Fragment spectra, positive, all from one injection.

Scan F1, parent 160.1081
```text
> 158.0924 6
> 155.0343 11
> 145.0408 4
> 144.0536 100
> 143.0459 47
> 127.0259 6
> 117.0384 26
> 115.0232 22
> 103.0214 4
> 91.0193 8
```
Fragments with one fitting formula: 158.0924 C6H12N3O2+. tR 18 s.

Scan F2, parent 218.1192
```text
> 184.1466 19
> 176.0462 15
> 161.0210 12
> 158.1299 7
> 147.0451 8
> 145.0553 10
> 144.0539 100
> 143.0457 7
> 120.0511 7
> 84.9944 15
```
No confident match or formula. tR 19 s.

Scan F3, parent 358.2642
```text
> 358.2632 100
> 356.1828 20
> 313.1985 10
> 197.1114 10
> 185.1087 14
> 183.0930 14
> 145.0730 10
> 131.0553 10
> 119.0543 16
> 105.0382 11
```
Not annotated. tR 143 s.

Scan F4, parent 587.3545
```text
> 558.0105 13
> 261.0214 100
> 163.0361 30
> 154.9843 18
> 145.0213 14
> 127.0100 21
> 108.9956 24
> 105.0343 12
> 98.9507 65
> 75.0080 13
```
Fragments with one fitting formula: 75.0080 C2H3O3+. tR 356 s.

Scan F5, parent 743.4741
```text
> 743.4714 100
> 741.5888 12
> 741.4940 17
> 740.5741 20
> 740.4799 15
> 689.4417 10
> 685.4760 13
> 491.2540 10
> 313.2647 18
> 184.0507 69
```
Neutral losses: 3 H2O to 689.4417. tR 527 s.

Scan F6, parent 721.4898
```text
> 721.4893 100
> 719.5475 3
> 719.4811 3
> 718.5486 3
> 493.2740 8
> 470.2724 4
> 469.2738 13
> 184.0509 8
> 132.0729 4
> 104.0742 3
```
Not annotated. tR 564 s.

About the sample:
Organism or sample type: Sarcophyton trocheliophorum
MS platform: maXis
Study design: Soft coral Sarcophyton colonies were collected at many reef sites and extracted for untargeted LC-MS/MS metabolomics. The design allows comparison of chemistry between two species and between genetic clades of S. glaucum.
Material: soft coral tissue, dried
Latitude and longitude as deposited: 7.70 N, 134.56 E
Extract: dichloromethane-methanol (1:1)
Method: C18 reverse phase, ESI positive, maXis
Data set: Sarcophyton coral samples from Palau
